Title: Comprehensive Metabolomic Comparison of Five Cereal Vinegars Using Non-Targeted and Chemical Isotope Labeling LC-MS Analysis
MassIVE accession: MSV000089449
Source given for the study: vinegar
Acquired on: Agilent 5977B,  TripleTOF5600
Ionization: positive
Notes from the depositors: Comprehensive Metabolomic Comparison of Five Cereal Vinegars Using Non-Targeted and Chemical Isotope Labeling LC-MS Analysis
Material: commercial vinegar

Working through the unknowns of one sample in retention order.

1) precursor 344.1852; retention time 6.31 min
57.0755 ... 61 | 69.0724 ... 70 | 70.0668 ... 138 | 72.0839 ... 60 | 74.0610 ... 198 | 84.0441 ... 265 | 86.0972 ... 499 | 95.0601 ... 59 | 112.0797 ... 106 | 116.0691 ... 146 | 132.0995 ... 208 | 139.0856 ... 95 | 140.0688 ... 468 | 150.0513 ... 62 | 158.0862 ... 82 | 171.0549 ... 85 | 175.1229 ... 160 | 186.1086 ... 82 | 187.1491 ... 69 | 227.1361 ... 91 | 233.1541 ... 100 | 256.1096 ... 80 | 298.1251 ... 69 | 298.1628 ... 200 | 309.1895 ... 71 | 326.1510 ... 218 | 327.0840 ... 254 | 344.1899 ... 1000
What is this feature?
Fragments with one fitting formula: 95.0601 C5H7N2+, 86.0972 C5H12N+, 84.0441 C4H6NO+, 74.0610 C3H8NO+. No confident formula. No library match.

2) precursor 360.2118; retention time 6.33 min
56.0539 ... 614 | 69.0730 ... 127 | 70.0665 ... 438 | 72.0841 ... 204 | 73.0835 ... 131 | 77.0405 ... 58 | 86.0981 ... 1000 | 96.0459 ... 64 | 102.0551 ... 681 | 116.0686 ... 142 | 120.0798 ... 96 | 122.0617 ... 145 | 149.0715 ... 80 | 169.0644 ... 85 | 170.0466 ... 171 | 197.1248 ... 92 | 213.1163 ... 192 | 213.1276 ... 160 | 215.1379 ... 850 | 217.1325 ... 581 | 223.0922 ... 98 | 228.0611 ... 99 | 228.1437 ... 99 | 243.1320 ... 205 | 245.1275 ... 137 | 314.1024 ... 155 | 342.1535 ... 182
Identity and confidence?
Ion formula probably C16H30N3O6+. The call may need more than this one scan.

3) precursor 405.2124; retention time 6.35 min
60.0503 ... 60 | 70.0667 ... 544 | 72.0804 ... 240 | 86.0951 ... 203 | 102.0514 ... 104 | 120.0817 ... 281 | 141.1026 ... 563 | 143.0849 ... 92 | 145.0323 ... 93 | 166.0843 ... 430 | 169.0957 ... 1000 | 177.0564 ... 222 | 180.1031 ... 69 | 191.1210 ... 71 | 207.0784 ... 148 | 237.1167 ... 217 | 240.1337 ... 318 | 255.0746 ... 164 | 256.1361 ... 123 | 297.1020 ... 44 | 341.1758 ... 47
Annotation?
Fragments with one fitting formula: 120.0817 C8H10N+, 72.0804 C4H10N+. No confident formula. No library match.

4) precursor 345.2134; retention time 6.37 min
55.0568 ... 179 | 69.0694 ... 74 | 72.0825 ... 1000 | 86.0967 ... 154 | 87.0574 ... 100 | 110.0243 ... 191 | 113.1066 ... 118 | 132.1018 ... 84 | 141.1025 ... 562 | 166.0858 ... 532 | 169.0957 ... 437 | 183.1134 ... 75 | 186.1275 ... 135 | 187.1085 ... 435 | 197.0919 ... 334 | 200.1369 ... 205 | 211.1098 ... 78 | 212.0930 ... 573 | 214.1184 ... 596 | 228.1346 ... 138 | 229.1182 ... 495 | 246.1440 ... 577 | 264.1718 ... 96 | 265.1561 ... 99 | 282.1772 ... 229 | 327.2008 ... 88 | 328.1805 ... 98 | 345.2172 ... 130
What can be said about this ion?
The ion is C15H29N4O5+. Class: Polypeptides. Confidence 1.00.
Annotated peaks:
69.0694 = C5H9+
86.0967 = C5H12N+
110.0243 = C5H4NO2+
113.1066 = C6H13N2+
132.1018 = C6H14NO2+
141.1025 = C7H13N2O+
166.0858 = C9H12NO2+
183.1134 = C9H15N2O2+
186.1275 = C13H16N+
187.1085 = C8H15N2O3+
197.0919 = C9H13N2O3+
212.0930 = C10H14NO4+
214.1184 = C9H16N3O3+
228.1346 = C10H18N3O3+
229.1182 = C10H17N2O4+
246.1440 = C10H20N3O4+ loss of C5H9NO
264.1718 = C14H22N3O2+ loss of CH7NO3
265.1561 = C14H21N2O3+ loss of CH8N2O2
345.2172 = C15H29N4O5+ (precursor)

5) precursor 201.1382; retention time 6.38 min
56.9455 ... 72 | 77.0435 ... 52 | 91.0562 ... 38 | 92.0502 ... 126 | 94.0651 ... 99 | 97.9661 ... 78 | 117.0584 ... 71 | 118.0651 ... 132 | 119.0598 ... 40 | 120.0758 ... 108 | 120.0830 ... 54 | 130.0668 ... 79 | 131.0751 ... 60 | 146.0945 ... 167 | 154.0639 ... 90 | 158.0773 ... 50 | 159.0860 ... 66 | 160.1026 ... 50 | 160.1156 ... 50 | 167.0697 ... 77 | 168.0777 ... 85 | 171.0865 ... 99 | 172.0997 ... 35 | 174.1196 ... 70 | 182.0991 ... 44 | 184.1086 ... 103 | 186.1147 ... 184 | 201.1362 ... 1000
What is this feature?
Fragments with one fitting formula: 118.0651 C8H8N+, 94.0651 C6H8N+, 92.0502 C6H6N+. No confident formula. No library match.

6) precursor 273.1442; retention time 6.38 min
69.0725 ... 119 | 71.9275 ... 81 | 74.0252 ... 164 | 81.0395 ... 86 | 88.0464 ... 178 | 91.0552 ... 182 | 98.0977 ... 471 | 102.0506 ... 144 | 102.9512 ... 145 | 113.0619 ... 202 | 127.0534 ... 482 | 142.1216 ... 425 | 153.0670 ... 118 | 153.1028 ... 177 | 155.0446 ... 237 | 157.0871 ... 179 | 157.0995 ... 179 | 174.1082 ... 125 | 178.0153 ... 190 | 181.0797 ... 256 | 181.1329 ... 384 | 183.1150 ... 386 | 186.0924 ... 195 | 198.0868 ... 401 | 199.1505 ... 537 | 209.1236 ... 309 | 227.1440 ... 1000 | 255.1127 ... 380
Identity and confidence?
Fragments with one fitting formula: 157.0871 C8H13O3+, 98.0977 C6H12N+, 91.0552 C7H7+. No confident formula. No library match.

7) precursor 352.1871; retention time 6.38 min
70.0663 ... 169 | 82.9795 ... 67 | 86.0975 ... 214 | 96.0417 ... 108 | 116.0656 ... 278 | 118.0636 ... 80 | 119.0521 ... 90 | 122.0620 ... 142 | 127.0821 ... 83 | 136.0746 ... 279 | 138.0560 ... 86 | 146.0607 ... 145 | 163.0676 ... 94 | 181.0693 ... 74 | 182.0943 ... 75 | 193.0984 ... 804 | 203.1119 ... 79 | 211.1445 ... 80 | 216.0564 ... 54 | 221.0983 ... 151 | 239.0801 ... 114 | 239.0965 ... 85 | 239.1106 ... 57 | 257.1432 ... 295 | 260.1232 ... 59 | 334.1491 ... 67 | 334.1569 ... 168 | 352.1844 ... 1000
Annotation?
Fragments with one fitting formula: 138.0560 C7H8NO2+, 86.0975 C5H12N+, 70.0663 C4H8N+. No confident formula. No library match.

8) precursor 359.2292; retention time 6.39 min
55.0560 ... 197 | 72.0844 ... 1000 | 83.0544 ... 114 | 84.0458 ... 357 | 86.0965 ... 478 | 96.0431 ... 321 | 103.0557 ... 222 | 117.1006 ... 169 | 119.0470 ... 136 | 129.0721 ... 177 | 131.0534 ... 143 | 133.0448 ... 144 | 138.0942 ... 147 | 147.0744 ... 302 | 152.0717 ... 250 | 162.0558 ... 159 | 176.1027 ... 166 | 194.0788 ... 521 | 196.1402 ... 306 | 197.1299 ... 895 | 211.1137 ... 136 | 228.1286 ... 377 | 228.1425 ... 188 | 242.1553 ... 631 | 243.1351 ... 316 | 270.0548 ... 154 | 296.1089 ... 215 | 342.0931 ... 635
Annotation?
Ion formula probably C16H31N4O5+. The call may need more than this one scan.

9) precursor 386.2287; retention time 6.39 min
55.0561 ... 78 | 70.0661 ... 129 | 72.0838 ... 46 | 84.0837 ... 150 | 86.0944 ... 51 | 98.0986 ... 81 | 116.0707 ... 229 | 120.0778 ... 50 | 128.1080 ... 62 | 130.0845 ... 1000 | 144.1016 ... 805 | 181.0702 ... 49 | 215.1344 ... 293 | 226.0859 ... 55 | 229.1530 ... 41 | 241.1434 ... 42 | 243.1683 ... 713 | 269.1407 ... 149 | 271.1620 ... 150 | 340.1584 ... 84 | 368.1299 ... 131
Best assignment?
Fragments with one fitting formula: 128.1080 C7H14NO+, 116.0707 C5H10NO2+, 70.0661 C4H8N+. No confident formula. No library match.

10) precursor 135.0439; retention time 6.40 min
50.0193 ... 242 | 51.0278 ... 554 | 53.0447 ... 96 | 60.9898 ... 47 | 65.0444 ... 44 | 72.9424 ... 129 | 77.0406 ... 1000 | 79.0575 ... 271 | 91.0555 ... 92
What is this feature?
The ion is C8H7O2+. May be an in-source fragment. Some main peaks are unassigned, so the spectrum may be mixed.

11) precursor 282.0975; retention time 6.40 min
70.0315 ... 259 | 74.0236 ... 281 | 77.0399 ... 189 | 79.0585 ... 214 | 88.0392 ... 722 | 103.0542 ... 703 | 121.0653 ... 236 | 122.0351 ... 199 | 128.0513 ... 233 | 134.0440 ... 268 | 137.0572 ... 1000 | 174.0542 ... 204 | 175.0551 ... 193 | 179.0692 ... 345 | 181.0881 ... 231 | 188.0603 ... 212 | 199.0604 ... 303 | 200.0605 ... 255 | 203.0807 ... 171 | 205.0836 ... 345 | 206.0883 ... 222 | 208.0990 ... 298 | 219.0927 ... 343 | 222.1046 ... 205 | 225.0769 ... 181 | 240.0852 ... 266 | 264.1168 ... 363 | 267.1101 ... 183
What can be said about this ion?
Ion formula probably C13H16NO6+.

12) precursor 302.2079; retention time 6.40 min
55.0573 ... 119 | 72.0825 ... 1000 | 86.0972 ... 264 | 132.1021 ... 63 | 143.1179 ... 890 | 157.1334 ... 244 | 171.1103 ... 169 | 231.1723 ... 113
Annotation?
C14H28N3O4+; most likely C14H27N3O4 as [M+H]+. No structure assigned. Confidence 0.98.
Structure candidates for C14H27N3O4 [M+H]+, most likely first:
11% Ala-Val-Ile, CCC(C)C(NC(=O)C(NC(=O)C(C)N)C(C)C)C(=O)O
11% Ala-Val-Leu, CC(C)CC(NC(=O)C(NC(=O)C(C)N)C(C)C)C(=O)O
78% none of these
Annotated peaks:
86.0972 = C5H12N+
132.1021 = C6H14NO2+
143.1179 = C7H15N2O+
157.1334 = C8H17N2O+
231.1723 = C11H23N2O3+ loss of C3H5NO

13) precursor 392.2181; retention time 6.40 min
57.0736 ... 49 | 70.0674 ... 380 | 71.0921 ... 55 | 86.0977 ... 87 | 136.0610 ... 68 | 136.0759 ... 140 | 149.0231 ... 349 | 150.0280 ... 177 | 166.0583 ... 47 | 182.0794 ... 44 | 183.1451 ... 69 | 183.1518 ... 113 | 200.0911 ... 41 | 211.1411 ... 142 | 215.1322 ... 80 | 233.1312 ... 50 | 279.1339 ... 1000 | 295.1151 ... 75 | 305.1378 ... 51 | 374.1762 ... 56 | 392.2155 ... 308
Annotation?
[M+H]+ of C20H29N3O5; a weak lead is Ile-Pro-Tyr, CCC(C)C(N)C(=O)N1CCCC1C(=O)NC(Cc1ccc(O)cc1)C(=O)O or something close to it. Confidence 0.52.
Structure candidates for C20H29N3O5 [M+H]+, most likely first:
16% Ile-Pro-Tyr, CCC(C)C(N)C(=O)N1CCCC1C(=O)NC(Cc1ccc(O)cc1)C(=O)O
6% Leu-Pro-Tyr, CC(C)CC(N)C(=O)N1CCCC1C(=O)NC(Cc1ccc(O)cc1)C(=O)O
78% none of these
Annotated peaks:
86.0977 = C5H12N+
136.0610 = C4H10NO4+
136.0759 = C8H10NO+
149.0231 = C8H5O3+
200.0911 = C9H14NO4+
233.1312 = C18H17+
279.1339 = C14H19N2O4+
305.1378 = C17H21O5+ loss of C3H9N3
392.2155 = C20H30N3O5+ (precursor)

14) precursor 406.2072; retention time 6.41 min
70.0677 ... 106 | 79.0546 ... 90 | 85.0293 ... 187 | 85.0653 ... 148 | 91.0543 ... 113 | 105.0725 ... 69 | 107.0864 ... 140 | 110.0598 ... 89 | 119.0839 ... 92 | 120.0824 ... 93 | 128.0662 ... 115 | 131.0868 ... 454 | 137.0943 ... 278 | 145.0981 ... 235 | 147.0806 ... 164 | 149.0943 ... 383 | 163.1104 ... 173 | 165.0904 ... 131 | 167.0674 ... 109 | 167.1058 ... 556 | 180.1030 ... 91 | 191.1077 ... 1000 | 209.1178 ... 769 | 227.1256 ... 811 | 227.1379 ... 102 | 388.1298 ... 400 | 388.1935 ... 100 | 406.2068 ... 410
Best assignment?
[M+NH4]+ of C18H28O9; a weak lead is 12:4+3O fatty acyl hexoside, O=C(O)CC1CCC(=O)C1CC=CCCOC1OC(CO)C(O)C(O)C1O or something close to it. Class: Fatty Acyls. Confidence 0.69.
Structure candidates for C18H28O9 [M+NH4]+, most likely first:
32% 12:4+3O fatty acyl hexoside, O=C(O)CC1CCC(=O)C1CC=CCCOC1OC(CO)C(O)C(O)C1O
9% beta-Glucopyranosyl-11-hydroxyjasmonic acid, CC(C=CCC1C(=O)CCC1CC(=O)O)OC1OC(CO)C(O)C(O)C1O
6% O=C(O)CC1CCC(=O)C1CC=CCCOC1C(CO)OC(O)C(O)C1O
3% CC(C=CCC1C(=O)CCC1CC(=O)O)OC1(O)C(CO)OCC(O)C1O
50% none of these
Annotated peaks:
79.0546 = C6H7+
85.0293 = C4H5O2+
85.0653 = C5H9O+
91.0543 = C7H7+
107.0864 = C8H11+
131.0868 = C10H11+
147.0806 = C10H11O+
165.0904 = C10H13O2+
167.1058 = C10H15O2+
180.1030 = C10H14NO2+
191.1077 = C12H15O2+
209.1178 = C12H17O3+
406.2068 = C18H32NO9+ (precursor)

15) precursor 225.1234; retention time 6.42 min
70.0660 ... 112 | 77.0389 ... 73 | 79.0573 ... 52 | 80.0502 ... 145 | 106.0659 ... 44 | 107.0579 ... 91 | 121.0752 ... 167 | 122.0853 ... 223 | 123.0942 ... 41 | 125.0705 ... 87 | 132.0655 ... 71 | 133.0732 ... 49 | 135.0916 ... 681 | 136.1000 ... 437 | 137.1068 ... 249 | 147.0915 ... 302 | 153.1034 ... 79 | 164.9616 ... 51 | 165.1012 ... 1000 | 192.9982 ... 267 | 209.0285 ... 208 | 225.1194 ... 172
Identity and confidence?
C11H17N2O3+; most likely C11H16N2O3 as [M+H]+. No structure assigned. Class: Diazines. Confidence 0.95.
Annotated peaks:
70.0660 = C4H8N+
77.0389 = C6H5+
80.0502 = C5H6N+
106.0659 = C7H8N+
121.0752 = C7H9N2+
125.0705 = C6H9N2O+
132.0655 = C5H10NO3+ loss of C6H7N
135.0916 = C8H11N2+ loss of C3H6O3
136.1000 = C8H12N2+•
137.1068 = C8H13N2+ loss of C3H4O3
147.0915 = C9H11N2+ loss of C2H6O3
153.1034 = C8H13N2O+ loss of C3H4O2
